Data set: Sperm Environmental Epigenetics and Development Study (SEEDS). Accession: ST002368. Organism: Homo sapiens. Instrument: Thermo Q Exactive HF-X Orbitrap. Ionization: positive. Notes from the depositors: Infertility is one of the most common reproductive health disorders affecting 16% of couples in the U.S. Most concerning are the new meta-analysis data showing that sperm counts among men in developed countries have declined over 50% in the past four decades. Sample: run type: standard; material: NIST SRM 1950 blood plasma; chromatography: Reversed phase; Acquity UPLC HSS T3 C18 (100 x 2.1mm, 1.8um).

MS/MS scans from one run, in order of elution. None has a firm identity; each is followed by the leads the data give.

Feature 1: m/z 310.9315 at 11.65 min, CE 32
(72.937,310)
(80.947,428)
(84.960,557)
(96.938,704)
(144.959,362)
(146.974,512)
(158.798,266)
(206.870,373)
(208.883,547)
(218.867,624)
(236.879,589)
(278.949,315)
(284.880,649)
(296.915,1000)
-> Reads as inorganic or metal-containing ion. Confidence 0.80. The spectrum may be mixed.

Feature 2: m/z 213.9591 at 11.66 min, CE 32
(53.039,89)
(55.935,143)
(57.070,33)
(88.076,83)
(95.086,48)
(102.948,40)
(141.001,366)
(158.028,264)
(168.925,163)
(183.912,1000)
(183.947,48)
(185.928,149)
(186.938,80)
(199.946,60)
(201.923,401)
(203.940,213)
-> Probably not a sample metabolite as such: iron adduct ion, FeC6H7N2OCl+. Confidence 0.67.

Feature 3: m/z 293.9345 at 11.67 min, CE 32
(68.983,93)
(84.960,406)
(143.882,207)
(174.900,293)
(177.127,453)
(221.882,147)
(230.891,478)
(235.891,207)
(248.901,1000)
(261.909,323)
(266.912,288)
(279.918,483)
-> Reads as inorganic or metal-containing ion. Confidence 0.80.

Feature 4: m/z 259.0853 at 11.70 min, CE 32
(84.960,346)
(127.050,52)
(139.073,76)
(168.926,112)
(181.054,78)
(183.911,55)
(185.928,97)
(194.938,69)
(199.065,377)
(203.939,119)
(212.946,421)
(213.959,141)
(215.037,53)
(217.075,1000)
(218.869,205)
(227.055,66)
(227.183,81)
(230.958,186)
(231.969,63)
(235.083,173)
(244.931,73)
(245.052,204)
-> Losses from the precursor: C2H2O to 217.075, C2H4O2 to 199.065. Small ions: 127.050 C5H7N2O2+. The spectrum may be mixed.

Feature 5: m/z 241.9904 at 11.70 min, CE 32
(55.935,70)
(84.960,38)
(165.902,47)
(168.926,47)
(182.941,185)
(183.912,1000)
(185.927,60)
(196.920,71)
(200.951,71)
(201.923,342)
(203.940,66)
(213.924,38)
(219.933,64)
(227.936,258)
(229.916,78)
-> Reads as inorganic or metal-containing ion. Confidence 0.80. The spectrum may be mixed.

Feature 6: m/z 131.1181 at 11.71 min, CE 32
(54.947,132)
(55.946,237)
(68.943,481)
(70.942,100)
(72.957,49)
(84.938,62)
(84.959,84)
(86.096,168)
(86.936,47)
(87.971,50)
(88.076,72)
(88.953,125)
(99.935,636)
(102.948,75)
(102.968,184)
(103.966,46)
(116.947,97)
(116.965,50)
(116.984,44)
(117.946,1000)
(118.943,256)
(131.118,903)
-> Reads as inorganic or metal-containing ion. Confidence 0.80. The spectrum may be mixed.

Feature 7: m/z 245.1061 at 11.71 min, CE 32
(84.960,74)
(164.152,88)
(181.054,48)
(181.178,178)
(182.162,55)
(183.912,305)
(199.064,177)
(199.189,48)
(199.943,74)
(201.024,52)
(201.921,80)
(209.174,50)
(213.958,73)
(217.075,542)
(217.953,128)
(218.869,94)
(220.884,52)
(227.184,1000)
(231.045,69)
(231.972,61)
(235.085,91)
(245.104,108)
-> Losses from the precursor: C2H4 to 217.075. The spectrum may be mixed.

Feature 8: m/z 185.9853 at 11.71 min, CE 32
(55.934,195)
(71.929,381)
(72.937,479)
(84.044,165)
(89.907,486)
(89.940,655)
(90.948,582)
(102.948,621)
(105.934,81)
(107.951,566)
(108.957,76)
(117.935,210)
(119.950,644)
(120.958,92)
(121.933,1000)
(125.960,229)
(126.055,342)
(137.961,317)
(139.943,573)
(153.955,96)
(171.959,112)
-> Reads as inorganic or metal-containing ion. Confidence 0.80. The spectrum may be mixed.

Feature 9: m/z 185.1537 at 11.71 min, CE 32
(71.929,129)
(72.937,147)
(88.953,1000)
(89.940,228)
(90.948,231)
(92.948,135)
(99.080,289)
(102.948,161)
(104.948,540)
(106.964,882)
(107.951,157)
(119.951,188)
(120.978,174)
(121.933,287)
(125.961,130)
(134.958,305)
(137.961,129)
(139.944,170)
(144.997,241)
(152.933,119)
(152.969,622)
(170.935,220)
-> C11H21O2+; most likely C11H20O2 as [M+H]+. No structure assigned. Much of the strong signal is not assigned to this ion. The spectrum may be mixed.

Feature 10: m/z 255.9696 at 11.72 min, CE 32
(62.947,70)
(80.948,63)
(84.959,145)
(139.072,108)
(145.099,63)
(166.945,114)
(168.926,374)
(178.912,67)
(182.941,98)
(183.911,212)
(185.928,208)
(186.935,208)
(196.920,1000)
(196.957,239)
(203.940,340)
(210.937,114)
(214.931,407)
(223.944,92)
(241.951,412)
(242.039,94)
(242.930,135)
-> Reads as inorganic or metal-containing ion. Confidence 0.80. The spectrum may be mixed.

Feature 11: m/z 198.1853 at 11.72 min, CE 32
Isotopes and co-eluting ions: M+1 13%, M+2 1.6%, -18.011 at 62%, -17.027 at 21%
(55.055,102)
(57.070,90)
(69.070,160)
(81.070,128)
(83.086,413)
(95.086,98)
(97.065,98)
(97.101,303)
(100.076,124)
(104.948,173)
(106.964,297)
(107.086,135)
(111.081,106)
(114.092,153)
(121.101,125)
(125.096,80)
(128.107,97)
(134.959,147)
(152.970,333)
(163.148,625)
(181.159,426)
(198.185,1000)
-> Tentative composition C12H24NO+. Confidence 0.56.
Peaks: 55.055: C4H7+ (loss of C8H17NO); 57.070: C4H9+ (loss of C8H15NO); 69.070: C5H9+ (loss of C7H15NO); 81.070: C6H9+ (loss of C6H15NO); 83.086: C6H11+ (loss of C6H13NO); 95.086: C7H11+ (loss of C5H13NO); 97.065: C6H9O+ (loss of C6H15N); 97.101: C7H13+ (loss of C5H11NO); 100.076: C5H10NO+ (loss of C7H14); 107.086: C8H11+ (loss of C4H13NO); 111.081: C7H11O+ (loss of C5H13N); 114.092: C6H12NO+ (loss of C6H12); 121.101: C9H13+ (loss of C3H11NO); 125.096: C8H13O+ (loss of C4H11N); 128.107: C7H14NO+ (loss of C5H10); 163.148: C12H19+ (loss of H2O + NH3); 181.159: C12H21O+ (loss of NH3); 198.185: C12H24NO+ precursor

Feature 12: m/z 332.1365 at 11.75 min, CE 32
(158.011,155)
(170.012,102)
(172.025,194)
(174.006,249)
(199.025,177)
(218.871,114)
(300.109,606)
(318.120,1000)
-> No confident match or formula.

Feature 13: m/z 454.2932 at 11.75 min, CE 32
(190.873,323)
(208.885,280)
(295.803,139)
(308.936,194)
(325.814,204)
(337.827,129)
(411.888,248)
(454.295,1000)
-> Tentative composition C21H45NO7P+. Much of the strong signal is not assigned to this ion. The spectrum may be mixed.

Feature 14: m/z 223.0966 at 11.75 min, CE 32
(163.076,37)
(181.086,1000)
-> Ion formula C12H15O4+; adduct and structure open. Class: Fatty Acyls. Confidence 1.00. The spectrum may be mixed.
Possible structures for C12H16O5 [M+H-H2O]+ (probability): CMPF, CCCc1oc(CCC(=O)O)c(C(=O)O)c1C, p=0.30; none of these, p=0.70
Peaks: 181.086: C10H13O3+ (loss of C2H2O)

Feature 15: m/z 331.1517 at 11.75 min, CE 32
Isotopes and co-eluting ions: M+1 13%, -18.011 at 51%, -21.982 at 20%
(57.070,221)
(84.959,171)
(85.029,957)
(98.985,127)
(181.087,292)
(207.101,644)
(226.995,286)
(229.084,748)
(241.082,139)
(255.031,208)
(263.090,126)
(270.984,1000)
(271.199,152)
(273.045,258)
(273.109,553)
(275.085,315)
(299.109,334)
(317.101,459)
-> Losses from the precursor: C5H8 to 263.090. Small ions: 85.029 C4H5O2+, 57.070 C4H9+.

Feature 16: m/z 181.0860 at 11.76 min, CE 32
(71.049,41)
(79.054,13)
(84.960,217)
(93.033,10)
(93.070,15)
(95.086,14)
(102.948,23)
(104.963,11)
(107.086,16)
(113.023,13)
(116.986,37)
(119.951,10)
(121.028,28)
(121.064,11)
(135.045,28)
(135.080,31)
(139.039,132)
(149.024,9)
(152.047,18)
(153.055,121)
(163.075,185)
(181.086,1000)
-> Ion formula C10H13O3+; adduct and structure open. Possibly formed in the source. Confidence 1.00. The spectrum may be mixed.
Peaks: 71.049: C4H7O+ (loss of C6H6O2); 79.054: C6H7+ (loss of C4H6O3); 93.033: C6H5O+ (loss of C4H8O2); 93.070: C7H9+ (loss of C3H4O3); 95.086: C7H11+ (loss of C3H2O3); 107.086: C8H11+ (loss of C2H2O3); 113.023: C5H5O3+ (loss of C5H8); 121.028: C7H5O2+ (loss of C3H8O); 135.045: C8H7O2+ (loss of C2H6O); 135.080: C9H11O+ (loss of CH2O2); 139.039: C7H7O3+ (loss of C3H6); 153.055: C8H9O3+ (loss of C2H4); 163.075: C10H11O2+ (loss of H2O); 181.086: C10H13O3+ precursor

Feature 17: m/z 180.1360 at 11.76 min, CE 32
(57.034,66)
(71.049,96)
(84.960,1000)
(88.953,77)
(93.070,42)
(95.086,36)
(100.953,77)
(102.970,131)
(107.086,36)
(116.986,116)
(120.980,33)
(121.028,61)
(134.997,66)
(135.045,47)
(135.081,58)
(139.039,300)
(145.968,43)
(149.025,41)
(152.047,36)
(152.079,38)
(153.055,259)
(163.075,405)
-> Small ions: 71.049 C4H7O+, 57.034 C3H5O+. The spectrum may be mixed.

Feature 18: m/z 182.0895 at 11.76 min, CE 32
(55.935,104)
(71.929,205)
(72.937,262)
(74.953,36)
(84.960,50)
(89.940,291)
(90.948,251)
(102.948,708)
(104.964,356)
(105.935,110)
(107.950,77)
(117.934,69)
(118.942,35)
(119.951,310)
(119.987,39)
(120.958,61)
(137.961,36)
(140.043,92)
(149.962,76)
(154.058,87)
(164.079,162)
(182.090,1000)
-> Ion formula C10H13O3+; adduct and structure open. What was isolated is the M+1 isotope of that ion. The spectrum may be mixed.

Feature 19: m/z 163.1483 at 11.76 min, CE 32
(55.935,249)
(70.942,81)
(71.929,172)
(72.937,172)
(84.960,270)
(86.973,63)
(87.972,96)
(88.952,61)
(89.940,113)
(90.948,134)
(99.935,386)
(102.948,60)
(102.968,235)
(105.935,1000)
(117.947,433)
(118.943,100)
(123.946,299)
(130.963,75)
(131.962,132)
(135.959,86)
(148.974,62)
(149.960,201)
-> Ion formula C12H19+; adduct and structure open. Possibly formed in the source. Much of the strong signal is not assigned to this ion. The spectrum may be mixed.

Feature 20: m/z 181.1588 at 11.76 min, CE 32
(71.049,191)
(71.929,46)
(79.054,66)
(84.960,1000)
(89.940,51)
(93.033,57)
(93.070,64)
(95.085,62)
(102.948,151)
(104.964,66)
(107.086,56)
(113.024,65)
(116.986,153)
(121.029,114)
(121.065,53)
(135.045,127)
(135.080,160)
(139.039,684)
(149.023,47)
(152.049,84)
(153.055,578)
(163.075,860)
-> Tentative composition C12H21O+. This ion alone may not settle the call. The spectrum may be mixed.

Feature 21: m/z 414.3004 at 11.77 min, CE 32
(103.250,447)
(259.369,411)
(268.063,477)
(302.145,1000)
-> Ion formula C26H40NO3+; adduct and structure open. A better scan would help confirm this. The spectrum may be mixed.

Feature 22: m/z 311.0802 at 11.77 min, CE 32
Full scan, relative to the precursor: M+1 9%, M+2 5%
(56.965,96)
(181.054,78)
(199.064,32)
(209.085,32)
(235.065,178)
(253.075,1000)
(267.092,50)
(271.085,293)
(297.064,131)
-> Reads as metal adduct ion. Confidence 0.79.
